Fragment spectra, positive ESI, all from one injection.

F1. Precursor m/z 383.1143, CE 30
peak 203.052 I=100 = C6H12NaO6+;
peak 80.950 I=13;
peak 82.945 I=12;
peak 96.922 I=10;
peak 118.086 I=10;
peak 164.924 I=10;
peak 204.060 I=9;
peak 203.164 I=6;
peak 145.014 I=5 = C5H5O5+
Result: Tentative composition C12H24NaO12+. (p = 0.83). tR 1.0 min.

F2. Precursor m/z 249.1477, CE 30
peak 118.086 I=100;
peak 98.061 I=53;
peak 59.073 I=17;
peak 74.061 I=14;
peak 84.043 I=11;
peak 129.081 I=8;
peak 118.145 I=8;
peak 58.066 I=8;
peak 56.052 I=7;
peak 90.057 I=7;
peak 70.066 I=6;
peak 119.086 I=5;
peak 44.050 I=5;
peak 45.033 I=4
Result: Fragments with one fitting formula: 98.061 C5H8NO+, 70.066 C4H8N+, 58.066 C3H8N+. No confident formula. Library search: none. tR 1.1 min.

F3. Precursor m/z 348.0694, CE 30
peak 136.061 I=100;
peak 97.028 I=13 = C5H5O2+;
peak 137.060 I=12;
peak 112.050 I=10 = C4H6N3O+;
peak 136.157 I=5;
peak 106.085 I=5
Result: Likely adenosine 5'-monophosphate, Nc1ncnc2c1ncn2C1OC(COP(=O)(O)O)C(O)C1O (C10H14N5O7P, [M+H]+). Class: Purine nucleotides. (p = 0.75). tR 1.1 min.
Ranked candidates for C10H14N5O7P [M+H]+: 75% adenosine 5'-monophosphate, Nc1ncnc2c1ncn2C1OC(COP(=O)(O)O)C(O)C1O; 4% 2'-Adenylic acid, Nc1ncnc2c1ncn2C1OC(CO)C(O)C1OP(=O)(O)O; 3% 3'-AMP, Nc1ncnc2c1ncn2C1OC(CO)C(OP(=O)(O)O)C1O; 18% other

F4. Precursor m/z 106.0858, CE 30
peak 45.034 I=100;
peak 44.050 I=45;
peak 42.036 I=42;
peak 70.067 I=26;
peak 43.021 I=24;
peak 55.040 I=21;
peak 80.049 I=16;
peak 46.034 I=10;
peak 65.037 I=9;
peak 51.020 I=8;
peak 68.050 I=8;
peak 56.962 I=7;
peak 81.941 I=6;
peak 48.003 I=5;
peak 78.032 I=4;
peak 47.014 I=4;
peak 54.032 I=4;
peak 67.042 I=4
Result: Fragments with one fitting formula: 45.034 C2H5O+, 44.050 C2H6N+. No confident formula. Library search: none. tR 1.2 min.

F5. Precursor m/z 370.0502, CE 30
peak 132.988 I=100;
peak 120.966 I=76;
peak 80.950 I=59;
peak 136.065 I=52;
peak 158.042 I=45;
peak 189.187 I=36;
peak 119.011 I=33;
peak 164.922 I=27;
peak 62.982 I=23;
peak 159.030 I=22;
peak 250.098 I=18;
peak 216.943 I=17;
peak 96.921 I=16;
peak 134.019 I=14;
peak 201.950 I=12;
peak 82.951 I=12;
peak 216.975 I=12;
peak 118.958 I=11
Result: Ion formula C10H14N5NaO7P+; adduct and structure open. Another ion of the same compound would help confirm this. Much of the strong signal is not assigned to this ion. tR 1.2 min.

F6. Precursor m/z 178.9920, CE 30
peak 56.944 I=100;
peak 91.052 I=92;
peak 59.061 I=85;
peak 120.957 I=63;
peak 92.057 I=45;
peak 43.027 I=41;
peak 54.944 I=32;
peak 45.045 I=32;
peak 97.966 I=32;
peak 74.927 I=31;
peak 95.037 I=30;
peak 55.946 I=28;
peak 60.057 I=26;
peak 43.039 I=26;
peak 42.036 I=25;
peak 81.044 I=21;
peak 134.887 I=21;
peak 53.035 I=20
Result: No confident formula. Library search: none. tR 1.2 min.

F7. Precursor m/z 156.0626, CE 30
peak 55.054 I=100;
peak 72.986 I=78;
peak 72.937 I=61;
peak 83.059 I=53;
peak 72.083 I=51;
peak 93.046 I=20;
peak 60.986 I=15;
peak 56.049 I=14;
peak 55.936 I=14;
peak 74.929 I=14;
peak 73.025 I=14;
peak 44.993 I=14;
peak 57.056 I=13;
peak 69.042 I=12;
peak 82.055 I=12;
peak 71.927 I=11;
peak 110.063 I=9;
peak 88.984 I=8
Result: Ion formula C5H11NNaO3+; adduct and structure open. Another ion of the same compound would help confirm this. Much of the strong signal is not assigned to this ion. tR 1.3 min.

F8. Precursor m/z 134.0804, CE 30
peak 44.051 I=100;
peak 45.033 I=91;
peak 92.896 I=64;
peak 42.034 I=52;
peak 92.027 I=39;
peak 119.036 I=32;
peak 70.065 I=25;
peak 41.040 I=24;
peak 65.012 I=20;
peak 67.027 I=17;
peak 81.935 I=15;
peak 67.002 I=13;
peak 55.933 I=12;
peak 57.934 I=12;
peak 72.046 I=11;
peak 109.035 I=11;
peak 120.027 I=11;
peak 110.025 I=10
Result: Ion formula C5H12NO3+; adduct and structure open. tR 1.3 min.

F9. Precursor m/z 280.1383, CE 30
peak 84.081 I=100 = C5H10N+;
peak 72.081 I=97 = C4H10N+;
peak 87.032 I=59;
peak 112.038 I=47;
peak 69.034 I=34 = C4H5O+;
peak 216.122 I=31;
peak 114.945 I=28;
peak 114.092 I=27 = C6H12NO+;
peak 97.028 I=23 = C5H5O2+;
peak 57.034 I=23 = C3H5O+;
peak 102.092 I=22 = C5H12NO+;
peak 150.088 I=22;
peak 198.116 I=21;
peak 55.055 I=21;
peak 85.027 I=19;
peak 86.099 I=17;
peak 118.085 I=17;
peak 55.018 I=15 = C3H3O+
Result: C11H22NO7+; most likely C11H21NO7 as [M+H]+. No structure assigned. (p = 0.90). tR 1.3 min.
Ranked candidates for C11H21NO7 [M+H]+: 10% CC(C)C(NCC(=O)C(O)C(O)C(O)CO)C(=O)O; 9% N-(1-deoxy-fructopyranos-1-yl)-valine betaine, CC(C)C(NCC1(O)OCC(O)C(O)C1O)C(=O)O; 7% N-(1-Deoxy-1-fructosyl)valine, CC(C)C(NCC1(O)OC(CO)C(O)C1O)C(=O)O; 74% other

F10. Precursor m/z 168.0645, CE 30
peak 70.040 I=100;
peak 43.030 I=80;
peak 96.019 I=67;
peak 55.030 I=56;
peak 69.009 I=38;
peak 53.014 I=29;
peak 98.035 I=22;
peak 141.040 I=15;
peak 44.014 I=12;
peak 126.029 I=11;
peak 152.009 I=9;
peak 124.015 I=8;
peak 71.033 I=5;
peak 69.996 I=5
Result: Fragments with one fitting formula: 96.019 C3H2N3O+. No confident formula. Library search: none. tR 1.3 min.

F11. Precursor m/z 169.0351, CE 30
peak 70.041 I=100;
peak 43.029 I=87;
peak 55.029 I=67 = C2H3N2+;
peak 69.008 I=62 = C2HN2O+;
peak 96.020 I=61 = C3H2N3O+ (C2H3NO2 lost);
peak 53.015 I=52;
peak 90.904 I=44;
peak 141.040 I=20;
peak 98.034 I=19;
peak 56.965 I=14;
peak 88.911 I=14;
peak 126.031 I=12 = C4H4N3O2+ (HNCO lost);
peak 124.013 I=10;
peak 152.007 I=8;
peak 80.023 I=8 = C3H2N3+ (C2H3NO3 lost);
peak 96.067 I=8;
peak 43.068 I=7;
peak 44.014 I=7 = CH2NO+
Result: [M+H]+ of C5H4N4O3; a weak lead is Uric acid, O=c1[nH]c(=O)c2[nH]c(O)nc2[nH]1 or something close to it. (p = 0.57). tR 1.4 min.
Ranked candidates for C5H4N4O3 [M+H]+: 41% Uric acid, O=c1[nH]c(=O)c2[nH]c(O)nc2[nH]1; 7% 2,4-dihydro-1H-pyrazolo[4,3-d]pyrimidine-3,5,7-trione, O=c1[nH]c(=O)c2[nH][nH]c(=O)c2[nH]1; 4% 7-oxido-3,7-dihydropurin-7-ium-2,6-dione, O=c1[nH]c2c(c(=O)[nH]1)[NH+]([O-])C=N2; 48% other

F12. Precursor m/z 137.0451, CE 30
peak 55.030 I=100;
peak 119.035 I=50 = C5H3N4+ (H2O lost);
peak 82.040 I=48 = C3H4N3+ (C2HNO lost);
peak 110.036 I=34 = C4H4N3O+ (HCN lost);
peak 68.999 I=28;
peak 67.029 I=26 = C3H3N2+ (C2H2N2O lost);
peak 80.974 I=26;
peak 92.024 I=24 = C4H2N3+ (CH3NO lost);
peak 94.040 I=20 = C4H4N3+ (HNCO lost);
peak 137.044 I=18 = C5H5N4O+ (precursor);
peak 120.035 I=14;
peak 56.965 I=14;
peak 65.014 I=10 = C3HN2+ (C2H4N2O lost);
peak 81.938 I=9;
peak 55.070 I=9;
peak 54.947 I=8;
peak 55.934 I=7;
peak 93.050 I=7
Result: Ion formula C5H5N4O+; adduct and structure open. This scan alone may not settle the call. (p = 0.98). tR 1.4 min.

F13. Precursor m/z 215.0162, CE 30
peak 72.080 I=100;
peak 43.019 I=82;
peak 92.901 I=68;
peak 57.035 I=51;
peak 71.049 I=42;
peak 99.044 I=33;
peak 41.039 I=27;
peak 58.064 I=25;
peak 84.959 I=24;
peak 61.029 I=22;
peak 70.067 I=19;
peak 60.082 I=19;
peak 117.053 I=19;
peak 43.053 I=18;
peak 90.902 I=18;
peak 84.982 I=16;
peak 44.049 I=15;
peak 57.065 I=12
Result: Fragments with one fitting formula: 61.029 C2H5O2+, 43.019 C2H3O+. No confident formula. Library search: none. tR 1.5 min.

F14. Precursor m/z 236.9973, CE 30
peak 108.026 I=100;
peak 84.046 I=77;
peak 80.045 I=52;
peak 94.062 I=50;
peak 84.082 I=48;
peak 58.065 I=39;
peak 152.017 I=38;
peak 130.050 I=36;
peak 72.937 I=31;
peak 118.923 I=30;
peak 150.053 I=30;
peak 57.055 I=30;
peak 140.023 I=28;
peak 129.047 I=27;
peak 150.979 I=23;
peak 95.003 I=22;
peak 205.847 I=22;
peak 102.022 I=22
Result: No confident formula. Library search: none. tR 1.5 min.

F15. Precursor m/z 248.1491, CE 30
peak 85.028 I=100 = C4H5O2+;
peak 118.087 I=17 = C5H12NO2+;
peak 84.078 I=12;
peak 138.957 I=11;
peak 174.964 I=11;
peak 103.037 I=11;
peak 98.059 I=10 = C5H8NO+;
peak 82.996 I=9;
peak 102.997 I=8;
peak 84.041 I=8;
peak 114.996 I=7;
peak 56.963 I=7;
peak 59.076 I=7;
peak 45.036 I=7;
peak 121.957 I=7;
peak 130.013 I=7 = C4H4NO4+;
peak 51.938 I=7;
peak 126.965 I=6
Result: A weak lead: CAR 4:0;O, C11H21NO5, [M+H]+. (p = 0.56). tR 1.6 min.

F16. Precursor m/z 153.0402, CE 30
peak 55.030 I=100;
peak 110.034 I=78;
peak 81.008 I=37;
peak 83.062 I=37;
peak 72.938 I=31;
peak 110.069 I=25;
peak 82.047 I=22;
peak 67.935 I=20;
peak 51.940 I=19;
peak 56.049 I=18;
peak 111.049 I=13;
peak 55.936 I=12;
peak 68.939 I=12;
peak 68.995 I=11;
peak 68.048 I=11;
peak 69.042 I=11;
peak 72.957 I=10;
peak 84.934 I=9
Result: C5H5N4O2+; most likely C5H4N4O2 as [M+H]+. No structure assigned. Much of the strong signal is not assigned to this ion. tR 1.6 min.

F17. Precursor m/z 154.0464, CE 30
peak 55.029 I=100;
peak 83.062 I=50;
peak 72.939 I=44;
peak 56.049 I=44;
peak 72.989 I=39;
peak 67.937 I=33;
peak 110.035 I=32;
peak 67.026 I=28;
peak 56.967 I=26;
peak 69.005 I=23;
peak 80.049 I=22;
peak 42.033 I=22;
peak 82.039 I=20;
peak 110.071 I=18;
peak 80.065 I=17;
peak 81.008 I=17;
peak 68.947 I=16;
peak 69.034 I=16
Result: Fragments with one fitting formula: 69.034 C4H5O+, 56.049 C3H6N+. No confident formula. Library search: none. tR 1.6 min.

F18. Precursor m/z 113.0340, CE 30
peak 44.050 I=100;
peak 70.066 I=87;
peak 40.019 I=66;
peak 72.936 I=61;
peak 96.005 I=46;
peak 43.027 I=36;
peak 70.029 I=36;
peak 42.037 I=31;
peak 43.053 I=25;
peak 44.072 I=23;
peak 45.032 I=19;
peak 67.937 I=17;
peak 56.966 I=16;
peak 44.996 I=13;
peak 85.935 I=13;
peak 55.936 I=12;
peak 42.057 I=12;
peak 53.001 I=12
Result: Ion formula C4H5N2O2+; adduct and structure open. This scan alone may not settle the call. Much of the strong signal is not assigned to this ion. tR 1.6 min.

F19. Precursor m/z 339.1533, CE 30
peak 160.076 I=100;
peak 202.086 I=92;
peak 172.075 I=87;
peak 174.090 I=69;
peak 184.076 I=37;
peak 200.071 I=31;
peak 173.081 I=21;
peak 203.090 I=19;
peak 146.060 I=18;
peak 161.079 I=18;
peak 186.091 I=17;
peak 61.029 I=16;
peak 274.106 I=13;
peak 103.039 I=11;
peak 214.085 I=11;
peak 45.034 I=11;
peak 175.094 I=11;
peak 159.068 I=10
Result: Fragments with one fitting formula: 103.039 C4H7O3+, 61.029 C2H5O2+, 45.034 C2H5O+. No confident formula. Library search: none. tR 1.7 min.

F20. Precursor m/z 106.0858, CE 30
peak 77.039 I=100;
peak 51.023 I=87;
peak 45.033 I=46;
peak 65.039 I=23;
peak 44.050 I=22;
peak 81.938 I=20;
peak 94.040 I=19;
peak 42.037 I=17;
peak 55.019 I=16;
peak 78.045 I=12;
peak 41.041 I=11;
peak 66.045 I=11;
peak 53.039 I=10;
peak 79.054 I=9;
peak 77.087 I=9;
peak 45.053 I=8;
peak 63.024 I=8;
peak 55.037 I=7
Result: Tentative composition C4H12NO2+. Much of the strong signal is not assigned to this ion. tR 1.7 min.

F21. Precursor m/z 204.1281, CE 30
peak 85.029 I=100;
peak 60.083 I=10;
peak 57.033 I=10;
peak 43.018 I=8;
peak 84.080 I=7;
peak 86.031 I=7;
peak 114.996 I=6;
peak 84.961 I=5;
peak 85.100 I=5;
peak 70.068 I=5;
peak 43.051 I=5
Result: No confident formula. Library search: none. tR 1.7 min.

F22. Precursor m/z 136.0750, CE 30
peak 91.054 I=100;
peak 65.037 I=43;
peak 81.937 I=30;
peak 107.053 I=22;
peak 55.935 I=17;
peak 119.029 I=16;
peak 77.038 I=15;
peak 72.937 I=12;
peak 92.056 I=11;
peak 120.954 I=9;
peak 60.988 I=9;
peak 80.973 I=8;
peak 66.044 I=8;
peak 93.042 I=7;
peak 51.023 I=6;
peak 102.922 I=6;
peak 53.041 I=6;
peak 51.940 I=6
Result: Ion formula C8H10NO+; adduct and structure open. tR 1.8 min.

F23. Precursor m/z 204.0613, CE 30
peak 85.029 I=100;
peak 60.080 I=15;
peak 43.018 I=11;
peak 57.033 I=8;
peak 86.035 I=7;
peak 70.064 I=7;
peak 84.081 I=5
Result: Fragments with one fitting formula: 57.033 C3H5O+, 43.018 C2H3O+. No confident formula. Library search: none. The spectrum may be mixed. tR 1.8 min.

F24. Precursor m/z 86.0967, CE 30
peak 56.050 I=100 = C3H6N+ (C2H6 lost);
peak 81.938 I=43;
peak 44.050 I=35 = C2H6N+ (C3H6 lost);
peak 42.035 I=21 = C2H4N+ (C3H8 lost);
peak 57.058 I=18;
peak 41.040 I=14;
peak 55.935 I=14;
peak 70.065 I=7 = C4H8N+ (CH4 lost);
peak 79.942 I=5
Result: Tentative composition C5H12N+. This spectrum alone may not be enough to confirm it. (p = 0.84). tR 1.9 min.

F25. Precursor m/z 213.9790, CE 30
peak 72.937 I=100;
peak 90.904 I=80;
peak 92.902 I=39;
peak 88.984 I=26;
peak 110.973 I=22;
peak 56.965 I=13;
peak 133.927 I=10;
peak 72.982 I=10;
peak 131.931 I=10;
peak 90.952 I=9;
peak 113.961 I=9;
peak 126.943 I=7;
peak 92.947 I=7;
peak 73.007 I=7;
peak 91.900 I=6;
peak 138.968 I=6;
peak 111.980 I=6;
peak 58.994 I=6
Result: Reads as inorganic or metal-containing ion. This scan alone may not settle the call. (p = 0.78). tR 1.9 min.

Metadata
MS platform: Agilent 6530 QTOF
Run type: pooled QC
Method: metabolomics, positive mode, reversed phase C18, Agilent 6530 QTOF
Sample: chromatography: Reversed phase; Agilent ZORBAX Eclipse Plus C18 (50 x 2.1mm,1.8um); material: Blood (serum)
Study: A multi-omic census reveals obesity-associated microRNA miR-let-7 as novel instigator of adipose mitochondrial dysfunction and of intergenerational metabolic decline.
